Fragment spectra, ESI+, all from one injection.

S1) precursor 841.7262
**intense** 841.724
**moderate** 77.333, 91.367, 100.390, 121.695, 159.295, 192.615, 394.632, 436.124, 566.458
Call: Ion formula C52H98NaO6+; adduct and structure open. This ion alone may not settle the call.

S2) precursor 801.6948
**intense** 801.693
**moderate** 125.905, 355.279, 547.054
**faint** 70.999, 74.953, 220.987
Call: Ion formula C49H94NaO6+; adduct and structure open. This ion alone may not settle the call.

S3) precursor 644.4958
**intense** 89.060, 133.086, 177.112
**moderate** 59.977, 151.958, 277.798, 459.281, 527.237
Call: Main product ions: 177.112 C8H17O4+, 133.086 C6H13O3+, 89.060 C4H9O2+. Likely formula C32H66O11 ([M+NH4]+, ion C32H70NO11+).
Chance of each structure for C32H66O11 [M+NH4]+: CCCCCCCCCCCCOCCOCCOCCOCCOCCOCCOCCOCCOCCOCCO: 37%; CC(C)CC(C)CC(CC(C)C)OCCOCCOCCOCCOCCOCCOCCOCCOCCOCCO: 6%; CCCCCCCCCCC(C)OCCOCCOCCOCCOCCOCCOCCOCCOCCOCCO (in silico): 4%; not listed: 53%

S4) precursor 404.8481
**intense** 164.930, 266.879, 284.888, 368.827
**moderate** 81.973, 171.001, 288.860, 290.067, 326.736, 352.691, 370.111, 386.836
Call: Likely inorganic or metal-containing ion.

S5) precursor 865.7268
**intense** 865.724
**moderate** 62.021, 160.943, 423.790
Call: Ion formula C54H98NaO6+; adduct and structure open. This ion alone may not settle the call.

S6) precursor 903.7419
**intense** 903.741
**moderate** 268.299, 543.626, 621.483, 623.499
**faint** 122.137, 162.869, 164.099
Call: Tentative composition C57H100NaO6+.

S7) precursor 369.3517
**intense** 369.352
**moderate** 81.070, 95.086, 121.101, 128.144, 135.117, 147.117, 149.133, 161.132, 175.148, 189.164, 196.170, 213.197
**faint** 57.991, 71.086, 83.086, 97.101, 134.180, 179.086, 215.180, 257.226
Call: Assigned ions: 161.132 C12H17+, 135.117 C10H15+. Tentatively Cholesterol, CC(C)CCCC(C)C1CCC2C3CC=C4CC(O)CCC4(C)C3CCC12C or a related isomer (C27H46O, [M+H-H2O]+).
Chance of each structure: Cholesterol, CC(C)CCCC(C)C1CCC2C3CC=C4CC(O)CCC4(C)C3CCC12C as [M+H-H2O]+: 24%; 5-beta-cholestan-3-beta,6-beta-diol, CC(C)CCCC(C)C1CCC2C3CC(O)C4CC(O)CCC4(C)C3CCC12C as [M+H-2H2O]+: 7%; 5alpha-Hydroxycholesterol, CC(C)CCCC(C)C1CCC2C3CCC4(O)CC(O)CCC4(C)C3CCC12C as [M+H-2H2O]+: 5%; CCCCCCC(C)C1CCC2C3CC=C4CC(O)CCC4(C)C3CCC12C as [M+H-H2O]+: 4%; 5beta-cholestane-3alpha,7alpha-diol, CC(C)CCCC(C)C1CCC2C3C(O)CC4CC(O)CCC4(C)C3CCC12C as [M+H-2H2O]+: 4%; not listed: 56%

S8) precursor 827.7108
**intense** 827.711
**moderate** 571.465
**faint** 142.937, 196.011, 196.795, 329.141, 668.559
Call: Tentative composition C51H96NaO6+. This scan alone may not settle the call.

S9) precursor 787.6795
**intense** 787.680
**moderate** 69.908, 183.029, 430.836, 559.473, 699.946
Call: Tentative composition C48H92NaO6+.

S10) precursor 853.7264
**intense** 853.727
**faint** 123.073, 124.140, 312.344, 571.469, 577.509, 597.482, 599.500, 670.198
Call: Main product ions: 599.500 C37H68NaO4+, 571.469 C35H64NaO4+. Tentative composition C53H98NaO6+.

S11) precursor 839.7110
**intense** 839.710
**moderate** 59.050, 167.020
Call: Tentative composition C52H96NaO6+. This scan alone may not settle the call.

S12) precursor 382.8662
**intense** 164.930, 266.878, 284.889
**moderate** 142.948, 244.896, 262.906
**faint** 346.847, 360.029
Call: Likely inorganic or metal-containing ion.

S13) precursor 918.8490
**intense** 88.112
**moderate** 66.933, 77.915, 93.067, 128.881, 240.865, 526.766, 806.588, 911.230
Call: Tentative composition C58H112NO6+.

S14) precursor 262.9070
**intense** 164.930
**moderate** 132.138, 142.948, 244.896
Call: Likely inorganic or metal-containing ion.

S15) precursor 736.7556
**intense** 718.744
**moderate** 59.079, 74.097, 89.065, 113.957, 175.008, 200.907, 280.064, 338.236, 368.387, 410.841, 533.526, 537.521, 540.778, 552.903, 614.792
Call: Precursor loses H2O to 718.744. Peaks explained: 718.744 C48H96NO2+, 74.097 C4H12N+. Likely the lipid Cer 48:0;O2 (C48H97NO3, [M+H]+).

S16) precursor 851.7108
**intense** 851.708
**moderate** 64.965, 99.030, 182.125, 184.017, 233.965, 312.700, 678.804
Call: Ion formula C53H96NaO6+; adduct and structure open. This ion alone may not settle the call.

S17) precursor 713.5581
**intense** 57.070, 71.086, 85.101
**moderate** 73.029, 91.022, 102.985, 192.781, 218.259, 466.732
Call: Low-mass fragments fit 85.101 C6H13+, 71.086 C5H11+, 57.070 C4H9+. Formula candidates: C41H77O9+, score 0.61. The first would be C41H76O9 as [M+H]+. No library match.

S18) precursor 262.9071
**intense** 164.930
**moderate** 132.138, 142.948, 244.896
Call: Likely inorganic or metal-containing ion.

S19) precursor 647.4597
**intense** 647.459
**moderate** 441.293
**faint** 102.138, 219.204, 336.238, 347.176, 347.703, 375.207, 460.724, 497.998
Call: [M+H]+ of C42H63O3P, probably Irgafos 168, CC(C)(C)c1ccc(OP(Oc2ccc(C(C)(C)C)cc2C(C)(C)C)Oc2ccc(C(C)(C)C)cc2C(C)(C)C)c(C(C)(C)C)c1.

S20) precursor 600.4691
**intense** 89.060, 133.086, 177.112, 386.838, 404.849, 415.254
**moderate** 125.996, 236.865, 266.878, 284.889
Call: Peaks explained: 415.254 C18H39O10+, 177.112 C8H17O4+, 133.086 C6H13O3+, 89.060 C4H9O2+. Likely Polidocanol, CCCCCCCCCCCCOCCOCCOCCOCCOCCOCCOCCOCCOCCO or a close isomer (C30H62O10, [M+NH4]+).
Chance of each structure for C30H62O10 [M+NH4]+: Polidocanol, CCCCCCCCCCCCOCCOCCOCCOCCOCCOCCOCCOCCOCCO: 88%; not listed: 12%

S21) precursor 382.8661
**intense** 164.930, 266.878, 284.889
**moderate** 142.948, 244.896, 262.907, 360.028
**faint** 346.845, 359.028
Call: Likely inorganic or metal-containing ion.

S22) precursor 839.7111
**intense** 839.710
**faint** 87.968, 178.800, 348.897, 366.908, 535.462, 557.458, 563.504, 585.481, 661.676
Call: Fragments: 563.504 C36H67O4+, 557.458 C36H61O4+. Tentative composition C52H96NaO6+.

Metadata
Source: Homo sapiens
MS platform: Thermo Q Exactive Orbitrap
Extract: butanol-methanol (1:1)
Method: positive polarity, reversed-phase C18
Material: LNCaP AI cells
This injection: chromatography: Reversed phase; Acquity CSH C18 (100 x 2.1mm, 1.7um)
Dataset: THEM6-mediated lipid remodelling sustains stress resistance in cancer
